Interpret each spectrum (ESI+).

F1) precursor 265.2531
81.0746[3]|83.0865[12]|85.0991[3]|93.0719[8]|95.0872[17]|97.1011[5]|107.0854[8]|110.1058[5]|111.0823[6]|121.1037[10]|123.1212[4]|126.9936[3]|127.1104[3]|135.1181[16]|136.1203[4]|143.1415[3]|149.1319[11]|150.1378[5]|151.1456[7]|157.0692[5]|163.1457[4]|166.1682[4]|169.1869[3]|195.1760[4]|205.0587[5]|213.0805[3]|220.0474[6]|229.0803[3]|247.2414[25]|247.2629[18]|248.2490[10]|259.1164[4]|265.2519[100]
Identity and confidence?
Ion formula C18H33O+; adduct and structure open. tR 6.3 min.

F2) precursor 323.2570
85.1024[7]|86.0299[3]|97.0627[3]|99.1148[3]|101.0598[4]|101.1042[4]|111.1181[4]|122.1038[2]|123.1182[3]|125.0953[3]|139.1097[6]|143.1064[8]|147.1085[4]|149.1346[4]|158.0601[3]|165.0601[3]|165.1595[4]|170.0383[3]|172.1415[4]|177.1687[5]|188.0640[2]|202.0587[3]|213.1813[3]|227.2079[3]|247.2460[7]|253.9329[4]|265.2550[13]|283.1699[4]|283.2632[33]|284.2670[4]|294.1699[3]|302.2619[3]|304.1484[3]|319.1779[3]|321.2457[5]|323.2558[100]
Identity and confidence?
Ion formula C20H35O3+; adduct and structure open. A better scan would help confirm this. tR 6.3 min.

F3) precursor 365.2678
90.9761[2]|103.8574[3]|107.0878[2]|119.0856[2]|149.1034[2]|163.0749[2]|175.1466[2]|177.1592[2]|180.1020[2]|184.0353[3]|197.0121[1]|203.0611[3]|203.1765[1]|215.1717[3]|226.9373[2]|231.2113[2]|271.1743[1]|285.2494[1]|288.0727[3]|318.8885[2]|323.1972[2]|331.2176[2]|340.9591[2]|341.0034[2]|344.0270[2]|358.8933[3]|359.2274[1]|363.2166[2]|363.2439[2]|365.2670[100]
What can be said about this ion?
Ion formula probably C20H38NaO4+. This ion alone may not settle the call. tR 6.4 min.

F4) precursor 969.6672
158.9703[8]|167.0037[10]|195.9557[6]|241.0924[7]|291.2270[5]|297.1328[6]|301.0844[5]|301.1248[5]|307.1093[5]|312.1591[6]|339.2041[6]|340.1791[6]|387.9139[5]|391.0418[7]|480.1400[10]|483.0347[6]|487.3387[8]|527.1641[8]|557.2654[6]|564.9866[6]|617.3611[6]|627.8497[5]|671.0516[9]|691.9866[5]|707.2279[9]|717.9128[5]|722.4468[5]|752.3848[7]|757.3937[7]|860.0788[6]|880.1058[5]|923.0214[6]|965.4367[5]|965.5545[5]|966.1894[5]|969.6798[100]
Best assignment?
Ion formula C48H98NaO17+; adduct and structure open. This ion alone may not settle the call. tR 6.4 min.

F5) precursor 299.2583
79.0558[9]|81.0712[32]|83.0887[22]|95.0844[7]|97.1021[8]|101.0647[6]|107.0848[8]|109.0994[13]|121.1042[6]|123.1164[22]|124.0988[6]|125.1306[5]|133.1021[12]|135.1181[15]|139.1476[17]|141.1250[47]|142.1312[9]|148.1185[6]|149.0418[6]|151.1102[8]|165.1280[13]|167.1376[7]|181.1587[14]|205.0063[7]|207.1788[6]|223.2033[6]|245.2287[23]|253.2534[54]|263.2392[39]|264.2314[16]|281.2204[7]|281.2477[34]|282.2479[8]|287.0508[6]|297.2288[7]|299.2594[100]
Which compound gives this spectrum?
Likely formula C18H34O3 ([M+H]+, ion C18H35O3+). tR 6.5 min.

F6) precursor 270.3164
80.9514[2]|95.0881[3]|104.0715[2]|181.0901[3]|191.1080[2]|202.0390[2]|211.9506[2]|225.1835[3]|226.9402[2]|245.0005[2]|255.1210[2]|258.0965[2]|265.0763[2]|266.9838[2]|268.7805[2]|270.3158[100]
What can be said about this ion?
Ion formula probably C18H40N+. tR 6.5 min.

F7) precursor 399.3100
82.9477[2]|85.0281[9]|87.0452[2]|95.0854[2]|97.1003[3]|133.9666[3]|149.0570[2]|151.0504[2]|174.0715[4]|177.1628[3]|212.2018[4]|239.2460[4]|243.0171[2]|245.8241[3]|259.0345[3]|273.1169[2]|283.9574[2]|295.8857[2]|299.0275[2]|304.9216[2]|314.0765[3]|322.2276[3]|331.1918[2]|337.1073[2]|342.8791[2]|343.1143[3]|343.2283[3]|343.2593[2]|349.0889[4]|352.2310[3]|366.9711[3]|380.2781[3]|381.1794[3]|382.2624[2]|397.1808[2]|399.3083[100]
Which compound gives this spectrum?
Ion formula probably C21H44NaO5+. This ion alone may not settle the call. tR 6.6 min.

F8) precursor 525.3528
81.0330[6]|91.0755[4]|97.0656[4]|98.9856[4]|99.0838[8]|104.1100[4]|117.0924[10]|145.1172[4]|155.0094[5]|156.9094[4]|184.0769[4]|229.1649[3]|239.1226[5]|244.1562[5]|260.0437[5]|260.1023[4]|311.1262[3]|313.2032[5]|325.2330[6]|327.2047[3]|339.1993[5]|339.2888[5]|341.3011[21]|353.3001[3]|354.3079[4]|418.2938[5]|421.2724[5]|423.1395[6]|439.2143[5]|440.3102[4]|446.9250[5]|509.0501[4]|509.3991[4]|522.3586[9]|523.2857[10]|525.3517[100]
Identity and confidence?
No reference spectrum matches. No formula scored well. Fragments with one fitting formula: 97.0656 C6H9O+, 91.0755 C4H11O2+. tR 6.6 min.

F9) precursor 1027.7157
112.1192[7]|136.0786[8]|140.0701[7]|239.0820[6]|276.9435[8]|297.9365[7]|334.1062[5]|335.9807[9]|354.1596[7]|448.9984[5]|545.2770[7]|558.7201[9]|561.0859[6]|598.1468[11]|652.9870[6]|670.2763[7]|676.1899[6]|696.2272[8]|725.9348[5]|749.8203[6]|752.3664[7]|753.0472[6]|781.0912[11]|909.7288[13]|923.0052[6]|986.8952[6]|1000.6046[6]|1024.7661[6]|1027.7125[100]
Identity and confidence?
Ion formula probably C51H104NaO18+. This ion alone may not settle the call. tR 6.6 min.

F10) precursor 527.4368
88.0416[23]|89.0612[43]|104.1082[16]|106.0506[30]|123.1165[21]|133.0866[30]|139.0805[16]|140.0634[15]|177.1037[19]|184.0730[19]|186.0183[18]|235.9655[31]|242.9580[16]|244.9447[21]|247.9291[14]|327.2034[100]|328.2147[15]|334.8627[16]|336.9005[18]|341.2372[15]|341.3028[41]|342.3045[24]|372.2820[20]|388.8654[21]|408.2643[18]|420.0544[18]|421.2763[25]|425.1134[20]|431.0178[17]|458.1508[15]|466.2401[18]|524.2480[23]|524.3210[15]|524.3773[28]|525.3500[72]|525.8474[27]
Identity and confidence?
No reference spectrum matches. No formula scored well. Fragments with one fitting formula: 123.1165 C9H15+, 106.0506 C3H8NO3+, 104.1082 C5H14NO+. tR 6.7 min.

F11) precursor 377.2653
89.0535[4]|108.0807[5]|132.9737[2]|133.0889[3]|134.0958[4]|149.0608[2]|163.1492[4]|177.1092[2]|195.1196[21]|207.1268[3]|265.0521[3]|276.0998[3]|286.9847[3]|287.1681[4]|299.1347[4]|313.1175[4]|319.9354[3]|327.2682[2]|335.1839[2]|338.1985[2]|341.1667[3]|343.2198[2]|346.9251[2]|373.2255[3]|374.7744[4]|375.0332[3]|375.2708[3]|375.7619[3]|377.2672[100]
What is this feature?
Ion formula probably C21H38NaO4+. A better scan would help confirm this. tR 6.7 min.

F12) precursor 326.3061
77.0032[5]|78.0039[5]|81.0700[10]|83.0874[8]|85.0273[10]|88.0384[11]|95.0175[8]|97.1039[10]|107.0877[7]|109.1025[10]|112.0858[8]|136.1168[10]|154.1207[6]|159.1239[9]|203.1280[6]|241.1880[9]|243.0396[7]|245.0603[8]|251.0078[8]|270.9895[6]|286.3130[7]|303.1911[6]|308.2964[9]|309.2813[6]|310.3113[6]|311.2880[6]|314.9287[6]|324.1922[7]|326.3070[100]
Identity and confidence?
Ion formula C20H40NO2+; adduct and structure open. tR 6.8 min.

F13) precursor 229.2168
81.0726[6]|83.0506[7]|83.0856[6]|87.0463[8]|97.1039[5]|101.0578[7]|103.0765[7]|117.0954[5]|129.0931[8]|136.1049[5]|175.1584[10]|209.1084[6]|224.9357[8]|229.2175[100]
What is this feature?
Ion formula probably C14H29O2+. tR 6.8 min.

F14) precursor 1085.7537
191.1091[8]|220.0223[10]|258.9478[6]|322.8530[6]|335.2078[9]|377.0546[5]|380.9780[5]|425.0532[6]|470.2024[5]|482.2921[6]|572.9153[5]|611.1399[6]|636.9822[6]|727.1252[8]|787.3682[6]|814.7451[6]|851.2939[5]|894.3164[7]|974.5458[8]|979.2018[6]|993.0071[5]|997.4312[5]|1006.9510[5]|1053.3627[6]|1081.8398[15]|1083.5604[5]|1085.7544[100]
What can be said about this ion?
Ion formula probably C54H110NaO19+. This ion alone may not settle the call. tR 6.8 min.

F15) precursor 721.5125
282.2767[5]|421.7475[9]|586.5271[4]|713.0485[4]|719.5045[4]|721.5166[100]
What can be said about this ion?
Ion formula probably C40H75NaO7P+. This ion alone may not settle the call. tR 6.9 min.

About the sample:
Species: Homo sapiens
Instrument: impact
Sample: clinical group: healthy; method: C18 reverse phase, ESI positive, Maxis Impact HD; material: feces; time: day 2; extract: ethanol-water (9:1)
Project: Malawi Legume Study
